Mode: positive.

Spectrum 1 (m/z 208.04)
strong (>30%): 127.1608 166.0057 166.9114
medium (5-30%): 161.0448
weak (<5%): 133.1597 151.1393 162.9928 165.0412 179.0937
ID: Reads as inorganic or metal-containing ion. This scan alone may not settle the call. Elutes at 22.0 min.

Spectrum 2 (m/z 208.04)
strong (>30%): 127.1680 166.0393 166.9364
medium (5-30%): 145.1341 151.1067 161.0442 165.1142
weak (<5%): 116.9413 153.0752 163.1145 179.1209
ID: Reads as inorganic or metal-containing ion. This scan alone may not settle the call. Elutes at 22.1 min.

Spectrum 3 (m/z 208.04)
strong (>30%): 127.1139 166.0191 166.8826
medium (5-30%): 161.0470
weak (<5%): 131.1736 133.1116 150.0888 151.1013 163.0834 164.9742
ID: Reads as inorganic or metal-containing ion. This scan alone may not settle the call. Elutes at 22.3 min.

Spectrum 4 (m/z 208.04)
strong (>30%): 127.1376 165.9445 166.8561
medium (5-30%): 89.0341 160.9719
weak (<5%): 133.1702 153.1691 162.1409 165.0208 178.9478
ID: Reads as inorganic or metal-containing ion. Elutes at 22.3 min.

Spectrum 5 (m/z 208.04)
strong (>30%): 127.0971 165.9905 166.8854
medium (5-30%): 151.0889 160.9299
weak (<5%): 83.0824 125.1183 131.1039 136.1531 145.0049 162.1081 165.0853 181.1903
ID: Reads as inorganic or metal-containing ion. This scan alone may not settle the call. Elutes at 22.0 min.

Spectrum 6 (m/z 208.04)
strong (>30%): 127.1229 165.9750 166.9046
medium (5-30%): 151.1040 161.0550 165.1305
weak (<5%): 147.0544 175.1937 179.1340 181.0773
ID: Reads as inorganic or metal-containing ion. This scan alone may not settle the call. Elutes at 22.3 min.

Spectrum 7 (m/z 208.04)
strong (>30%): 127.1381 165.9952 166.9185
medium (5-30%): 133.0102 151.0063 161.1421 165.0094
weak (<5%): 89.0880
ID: Reads as inorganic or metal-containing ion. This scan alone may not settle the call. Elutes at 22.2 min.

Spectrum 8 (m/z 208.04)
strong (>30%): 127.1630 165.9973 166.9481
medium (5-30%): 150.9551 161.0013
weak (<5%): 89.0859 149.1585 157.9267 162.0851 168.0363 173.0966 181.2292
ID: Reads as inorganic or metal-containing ion. This scan alone may not settle the call. Elutes at 22.3 min.

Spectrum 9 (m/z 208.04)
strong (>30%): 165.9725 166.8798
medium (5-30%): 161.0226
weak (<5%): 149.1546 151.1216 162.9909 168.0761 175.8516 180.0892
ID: Reads as inorganic or metal-containing ion. This scan alone may not settle the call. Elutes at 21.9 min.

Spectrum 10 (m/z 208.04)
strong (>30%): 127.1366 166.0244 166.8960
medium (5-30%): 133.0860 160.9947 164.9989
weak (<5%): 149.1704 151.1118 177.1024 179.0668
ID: Reads as inorganic or metal-containing ion. This scan alone may not settle the call. Elutes at 22.0 min.

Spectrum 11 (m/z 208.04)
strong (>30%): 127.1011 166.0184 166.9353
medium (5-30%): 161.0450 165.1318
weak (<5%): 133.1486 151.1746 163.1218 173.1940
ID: Reads as inorganic or metal-containing ion. This scan alone may not settle the call. Elutes at 22.0 min.

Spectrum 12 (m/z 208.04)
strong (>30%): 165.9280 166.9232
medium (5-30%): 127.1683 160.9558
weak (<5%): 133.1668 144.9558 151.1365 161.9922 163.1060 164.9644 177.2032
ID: Reads as inorganic or metal-containing ion. This scan alone may not settle the call. Elutes at 22.1 min.

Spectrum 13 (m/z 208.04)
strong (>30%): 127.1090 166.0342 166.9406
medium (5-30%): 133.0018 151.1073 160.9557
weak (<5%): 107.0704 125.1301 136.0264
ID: Reads as inorganic or metal-containing ion. This scan alone may not settle the call. Elutes at 21.9 min.

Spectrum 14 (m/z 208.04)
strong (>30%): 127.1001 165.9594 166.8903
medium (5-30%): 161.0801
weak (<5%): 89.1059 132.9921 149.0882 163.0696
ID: Reads as inorganic or metal-containing ion. Elutes at 22.4 min.

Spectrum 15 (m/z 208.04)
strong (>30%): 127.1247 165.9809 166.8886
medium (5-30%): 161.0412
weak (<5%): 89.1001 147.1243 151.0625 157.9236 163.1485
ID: Reads as inorganic or metal-containing ion. Elutes at 22.2 min.

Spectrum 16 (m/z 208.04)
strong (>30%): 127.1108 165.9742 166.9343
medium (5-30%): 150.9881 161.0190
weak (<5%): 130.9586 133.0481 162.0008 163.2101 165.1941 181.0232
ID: Reads as inorganic or metal-containing ion. This scan alone may not settle the call. Elutes at 22.1 min.

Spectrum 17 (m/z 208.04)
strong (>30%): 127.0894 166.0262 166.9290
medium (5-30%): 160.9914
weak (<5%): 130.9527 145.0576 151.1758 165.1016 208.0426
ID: Reads as inorganic or metal-containing ion. This scan alone may not settle the call. Elutes at 22.4 min.

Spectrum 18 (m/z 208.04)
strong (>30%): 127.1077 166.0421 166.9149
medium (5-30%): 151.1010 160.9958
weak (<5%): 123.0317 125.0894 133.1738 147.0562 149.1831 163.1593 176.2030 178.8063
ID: Reads as inorganic or metal-containing ion. This scan alone may not settle the call. Elutes at 22.4 min.

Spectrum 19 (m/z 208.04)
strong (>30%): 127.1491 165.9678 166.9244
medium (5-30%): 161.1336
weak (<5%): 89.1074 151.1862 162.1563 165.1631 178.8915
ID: Reads as inorganic or metal-containing ion. This scan alone may not settle the call. Elutes at 22.0 min.

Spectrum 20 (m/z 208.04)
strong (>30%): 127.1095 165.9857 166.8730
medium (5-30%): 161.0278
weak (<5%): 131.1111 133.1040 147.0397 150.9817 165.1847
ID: Reads as inorganic or metal-containing ion. This scan alone may not settle the call. Elutes at 22.2 min.

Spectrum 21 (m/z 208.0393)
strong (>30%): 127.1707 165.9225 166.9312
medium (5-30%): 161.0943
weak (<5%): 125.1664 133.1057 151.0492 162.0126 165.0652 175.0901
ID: Reads as inorganic or metal-containing ion. This scan alone may not settle the call. Elutes at 22.1 min.

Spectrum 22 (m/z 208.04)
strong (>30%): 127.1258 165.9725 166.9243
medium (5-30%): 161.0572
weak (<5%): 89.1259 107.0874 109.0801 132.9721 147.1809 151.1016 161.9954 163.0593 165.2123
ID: Reads as inorganic or metal-containing ion. This scan alone may not settle the call. Elutes at 22.1 min.

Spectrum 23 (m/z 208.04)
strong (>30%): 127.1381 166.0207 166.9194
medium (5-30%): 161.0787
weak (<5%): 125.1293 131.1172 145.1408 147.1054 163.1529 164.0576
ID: Reads as inorganic or metal-containing ion. This scan alone may not settle the call. Elutes at 21.9 min.

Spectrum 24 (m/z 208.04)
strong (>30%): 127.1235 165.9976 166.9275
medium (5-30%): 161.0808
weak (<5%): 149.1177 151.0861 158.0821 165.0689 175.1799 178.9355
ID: Reads as inorganic or metal-containing ion. This scan alone may not settle the call. Elutes at 22.4 min.

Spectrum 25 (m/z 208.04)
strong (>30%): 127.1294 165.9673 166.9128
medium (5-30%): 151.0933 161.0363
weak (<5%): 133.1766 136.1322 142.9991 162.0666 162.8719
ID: Reads as inorganic or metal-containing ion. This scan alone may not settle the call. Elutes at 21.9 min.

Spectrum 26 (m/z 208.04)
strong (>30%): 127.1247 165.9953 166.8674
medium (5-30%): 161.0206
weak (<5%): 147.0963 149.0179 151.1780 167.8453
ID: Reads as inorganic or metal-containing ion. This scan alone may not settle the call. Elutes at 22.2 min.

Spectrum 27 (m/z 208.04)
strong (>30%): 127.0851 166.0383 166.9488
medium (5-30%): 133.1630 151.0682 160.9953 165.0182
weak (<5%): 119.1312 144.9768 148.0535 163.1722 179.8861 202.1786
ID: Reads as inorganic or metal-containing ion. This scan alone may not settle the call. Elutes at 22.3 min.

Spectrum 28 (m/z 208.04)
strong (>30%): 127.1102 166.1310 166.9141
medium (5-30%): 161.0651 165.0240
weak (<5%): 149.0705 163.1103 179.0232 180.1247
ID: Reads as inorganic or metal-containing ion. This scan alone may not settle the call. Elutes at 22.2 min.

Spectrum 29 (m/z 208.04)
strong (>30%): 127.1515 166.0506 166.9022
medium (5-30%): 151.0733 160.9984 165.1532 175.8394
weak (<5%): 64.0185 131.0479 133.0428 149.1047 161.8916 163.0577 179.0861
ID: Reads as inorganic or metal-containing ion. This scan alone may not settle the call. Elutes at 22.4 min.

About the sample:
Organism: Thalassiosira pseudonana
Mass spectrometer: Thermo Scientific LTQ FT Ultra
Study design: The study characterizes dissolved organic matter produced by the diatom Thalassiosira pseudonana using untargeted metabolomics. It profiles both intracellular (endo) and extracellular (exo) metabolites.
Method: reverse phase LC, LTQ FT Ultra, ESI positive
Extract: 90:10 water:acetonitrile
Project: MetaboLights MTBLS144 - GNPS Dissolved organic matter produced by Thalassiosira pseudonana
Tags: Thalassiosira pseudonana
